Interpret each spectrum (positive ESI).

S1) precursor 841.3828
strong (>30%): 841.3834 [C39H62NaO18+ (precursor)]
medium (5-30%): 279.2083 280.2190 [C21H28+•] 339.2291 502.2913 541.2830 661.3167 [C33H50NaO12+] 721.3414 779.3761 [C38H60NaO15+ loss of CH2O3] 781.3558 [C37H58NaO16+ loss of C2H4O2] 782.3690 839.4170 839.5186
weak (<5%): 119.0832 131.0840 157.0986 159.1129 177.1094 209.1286 340.2317 459.2454 460.2428 479.2793 [C21H44NaO10+] 601.2895 719.3658 722.3431 783.3749 838.4318
Ion formula probably C39H62NaO18+. Another ion of the same compound would help confirm this. Estimated probability 0.73. Retention time: 357 s.

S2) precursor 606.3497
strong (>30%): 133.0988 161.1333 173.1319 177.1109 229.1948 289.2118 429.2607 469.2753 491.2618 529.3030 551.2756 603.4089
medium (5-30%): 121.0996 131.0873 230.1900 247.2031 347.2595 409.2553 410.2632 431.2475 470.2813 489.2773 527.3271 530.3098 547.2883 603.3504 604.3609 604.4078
Ion formula probably C29H52NO12+. A better scan would help confirm this. Retention time: 357 s.

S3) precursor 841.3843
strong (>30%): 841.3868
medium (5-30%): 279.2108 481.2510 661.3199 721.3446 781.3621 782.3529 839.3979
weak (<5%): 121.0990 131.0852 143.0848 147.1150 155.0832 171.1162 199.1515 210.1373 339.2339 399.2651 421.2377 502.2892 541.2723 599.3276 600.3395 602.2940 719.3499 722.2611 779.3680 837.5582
Neutral losses: C2H4O2 to 781.3621, C6H12O6 to 661.3199. By mass alone: 171.1162 C13H15+, 143.0848 C11H11+, 131.0852 C10H11+. Retention time: 358 s.

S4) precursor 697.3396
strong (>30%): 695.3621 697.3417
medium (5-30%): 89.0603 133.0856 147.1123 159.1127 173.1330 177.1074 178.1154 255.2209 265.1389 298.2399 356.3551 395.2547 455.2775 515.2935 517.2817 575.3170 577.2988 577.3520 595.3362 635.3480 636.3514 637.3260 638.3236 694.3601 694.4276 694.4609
Ion formula probably C33H54NaO14+. A better scan would help confirm this. Retention time: 358 s.

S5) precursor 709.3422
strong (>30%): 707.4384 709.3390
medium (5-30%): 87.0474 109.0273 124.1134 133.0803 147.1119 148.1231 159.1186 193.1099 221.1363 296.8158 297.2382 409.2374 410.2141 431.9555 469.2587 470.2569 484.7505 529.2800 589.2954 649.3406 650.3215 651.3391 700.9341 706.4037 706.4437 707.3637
Ion formula probably C34H54NaO14+. A better scan would help confirm this. Retention time: 358 s.

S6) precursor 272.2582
strong (>30%): 230.2470 [C14H32NO+ loss of C2H2O] 272.2578 [C16H34NO2+ (precursor)]
medium (5-30%): 212.2384 213.2410 231.2533 254.2466 [C16H32NO+ loss of H2O] 255.2646
weak (<5%): 85.1005 86.0588 [C4H8NO+] 87.0445 [C4H7O2+] 119.0836 123.0816 159.1159 235.2055 238.1713 240.1148 249.0993 251.7931 254.1346
Ion C16H34NO2+, likely [M+H]+ of C16H33NO2; structure open. A better scan would help confirm this. Estimated probability 0.71. Retention time: 359 s.
Chance of each structure for C16H33NO2 [M+H]+: N-dodecyl-N-(2-hydroxyethyl)acetamide, CCCCCCCCCCCCN(CCO)C(C)=O (44%); CC(=O)NCCCCCCCCCCCCCCO (in silico) (3%); other (53%)

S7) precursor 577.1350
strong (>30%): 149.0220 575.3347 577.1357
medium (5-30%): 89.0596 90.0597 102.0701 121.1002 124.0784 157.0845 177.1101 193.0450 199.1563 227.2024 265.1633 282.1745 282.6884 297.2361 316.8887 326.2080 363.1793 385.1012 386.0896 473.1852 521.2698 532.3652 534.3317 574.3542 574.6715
Ion formula probably C30H25O12+. Much of the strong signal is not assigned to this ion. Retention time: 360 s.

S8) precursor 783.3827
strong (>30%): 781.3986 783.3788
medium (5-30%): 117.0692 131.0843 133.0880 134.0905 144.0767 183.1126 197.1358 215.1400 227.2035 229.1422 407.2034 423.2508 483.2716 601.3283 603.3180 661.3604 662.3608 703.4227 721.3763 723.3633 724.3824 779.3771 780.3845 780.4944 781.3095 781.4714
Neutral losses: SO3 to 703.4227, C6H12O6 to 603.3180. By mass alone: 131.0843 C10H11+, 117.0692 C9H9+. Retention time: 360 s.

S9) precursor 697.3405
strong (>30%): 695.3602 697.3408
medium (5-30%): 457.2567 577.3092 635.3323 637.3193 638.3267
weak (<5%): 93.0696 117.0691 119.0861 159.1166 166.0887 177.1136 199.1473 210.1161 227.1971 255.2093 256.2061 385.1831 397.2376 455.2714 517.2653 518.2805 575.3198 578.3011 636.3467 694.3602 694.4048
Ion formula probably C33H54NaO14+. A better scan would help confirm this. Retention time: 360 s.

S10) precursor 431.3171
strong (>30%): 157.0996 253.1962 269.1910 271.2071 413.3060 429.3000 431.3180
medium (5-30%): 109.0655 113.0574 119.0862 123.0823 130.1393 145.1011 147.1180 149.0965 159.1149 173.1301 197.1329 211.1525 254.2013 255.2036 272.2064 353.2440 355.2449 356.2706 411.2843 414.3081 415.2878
Neutral losses: H2O to 413.3060. By mass alone: 145.1011 C11H13+. Retention time: 360 s.

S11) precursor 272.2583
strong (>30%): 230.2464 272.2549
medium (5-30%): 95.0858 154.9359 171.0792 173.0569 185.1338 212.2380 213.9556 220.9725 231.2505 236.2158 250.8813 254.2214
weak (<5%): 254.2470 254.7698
Neutral losses: C2H2O to 230.2464. Ranked ion formulas (unconfirmed): C16H34NO2+ 0.72. Top candidate: [M+H]+ of C16H33NO2. Assuming C16H34NO2+: fragment formulas: 254.2470 C16H32NO+, 230.2464 C14H32NO+, 95.0858 C7H11+. Retention time: 361 s.

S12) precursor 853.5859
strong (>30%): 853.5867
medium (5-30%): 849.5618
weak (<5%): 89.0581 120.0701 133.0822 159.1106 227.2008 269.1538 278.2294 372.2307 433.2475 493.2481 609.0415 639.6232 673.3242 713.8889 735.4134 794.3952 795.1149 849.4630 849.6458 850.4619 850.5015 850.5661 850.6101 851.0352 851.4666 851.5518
Ion formula probably C42H86NaO15+. Another ion of the same compound would help confirm this. Retention time: 361 s.

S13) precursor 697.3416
strong (>30%): 697.3406 [C33H54NaO14+ (precursor)]
medium (5-30%): 457.2585 517.2791 577.3013 [C31H45O10+] 637.3195 638.3163 695.3596
weak (<5%): 107.0881 118.0849 121.0997 [C9H13+] 131.0845 [C10H11+] 143.0870 145.0959 147.1091 171.1171 [C13H15+] 173.1287 199.1490 227.2048 229.1481 255.2106 [C19H27+] 397.2352 [C23H34NaO4+] 436.2715 515.3028 [C23H47O12+] 518.2760 575.3212 [C32H47O9+] 578.3016 [C29H47NaO10+•] 635.3403 [C32H52NaO11+ loss of CH2O3] 694.3536
Ion formula probably C33H54NaO14+. A better scan would help confirm this. Estimated probability 0.76. Retention time: 361 s.

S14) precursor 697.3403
strong (>30%): 697.3405 [C33H54NaO14+ (precursor)]
medium (5-30%): 255.2096 [C19H27+] 577.3002 [C31H45O10+] 637.3196 638.3231 695.3627
weak (<5%): 81.0680 133.0837 145.1003 [C11H13+] 171.1274 187.1484 [C14H19+] 191.1483 199.1658 315.2357 338.2118 395.2580 397.2342 [C23H34NaO4+] 457.2578 458.2566 515.3055 [C23H47O12+] 517.2755 [C27H42NaO8+] 518.2820 [C27H43NaO8+•] 575.3253 [C25H51O14+] 578.3042 635.3396 [C32H52NaO11+ loss of CH2O3] 636.3378 694.3497 694.4267
Ion formula probably C33H54NaO14+. A better scan would help confirm this. Estimated probability 0.76. Retention time: 362 s.

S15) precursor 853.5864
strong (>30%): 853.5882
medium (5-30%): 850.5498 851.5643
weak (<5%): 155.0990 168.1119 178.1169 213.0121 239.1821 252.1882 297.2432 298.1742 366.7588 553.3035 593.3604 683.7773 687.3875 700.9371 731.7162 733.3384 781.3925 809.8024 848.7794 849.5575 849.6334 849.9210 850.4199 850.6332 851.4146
Ion formula probably C42H86NaO15+. Another ion of the same compound would help confirm this. Retention time: 362 s.

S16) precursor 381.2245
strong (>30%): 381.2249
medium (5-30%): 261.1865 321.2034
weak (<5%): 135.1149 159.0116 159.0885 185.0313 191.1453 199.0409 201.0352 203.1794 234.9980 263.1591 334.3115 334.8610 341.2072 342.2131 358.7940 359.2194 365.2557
Ion formula probably C19H34NaO6+. A better scan would help confirm this. Retention time: 362 s.

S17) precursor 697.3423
strong (>30%): 697.3408 [C33H54NaO14+ (precursor)]
medium (5-30%): 577.2985 637.3207 695.3601
weak (<5%): 131.0844 [C10H11+] 133.0868 133.1018 145.1000 [C11H13+] 147.1181 159.1166 [C12H15+] 173.1293 177.1120 [C8H17O4+] 185.1336 199.1253 199.1555 213.1663 255.2125 276.1555 397.2362 457.2558 [C25H38NaO6+] 517.2776 [C27H42NaO8+] 518.2838 575.3163 578.3054 635.3393 [C32H52NaO11+ loss of CH2O3] 638.3245 639.3229 694.3355
Ion formula probably C33H54NaO14+. A better scan would help confirm this. Estimated probability 0.76. Retention time: 363 s.

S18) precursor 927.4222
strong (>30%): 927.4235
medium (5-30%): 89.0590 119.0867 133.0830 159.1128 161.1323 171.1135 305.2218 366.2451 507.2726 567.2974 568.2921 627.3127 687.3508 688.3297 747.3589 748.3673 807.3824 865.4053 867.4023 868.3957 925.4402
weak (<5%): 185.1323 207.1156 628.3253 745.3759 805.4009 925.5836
Neutral losses: C6H12O6 to 747.3589. By mass alone: 161.1323 C12H17+, 89.0590 C4H9O2+. Commonly read as 89.0590 (polyethylene glycol unit), though other structures fit. Retention time: 363 s.

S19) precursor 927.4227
strong (>30%): 927.4194 [C43H68NaO20+ (precursor)]
medium (5-30%): 365.2508 [C18H37O7+] 627.3209 867.4030 [C43H63O18+ loss of H5NaO2] 868.3897 925.4388
weak (<5%): 133.1023 145.0978 166.0842 195.1174 305.2345 426.2722 507.2736 525.2729 565.3148 567.2972 628.3100 [C31H48O13+•] 687.3334 [C35H52NaO12+] 745.3766 747.3535 [C37H56NaO14+] 748.3806 805.3567 807.3793 [C41H59O16+] 865.4241 866.4283 [C42H67NaO17+•] 923.4570 923.5585 925.5596
Ion formula probably C43H68NaO20+. A better scan would help confirm this. Estimated probability 0.76. Retention time: 364 s.

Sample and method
Species: Homo sapiens
Acquired on: maXis impact HD
Preparation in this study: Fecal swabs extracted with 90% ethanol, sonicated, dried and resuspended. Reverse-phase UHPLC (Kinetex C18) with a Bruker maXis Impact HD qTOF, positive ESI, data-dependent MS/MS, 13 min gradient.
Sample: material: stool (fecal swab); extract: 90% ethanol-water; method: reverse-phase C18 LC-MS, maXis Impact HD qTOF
Dataset: American Gut Phase 1 - Metabolomics
Tags: human, stool, fecal, metabolome
Accession: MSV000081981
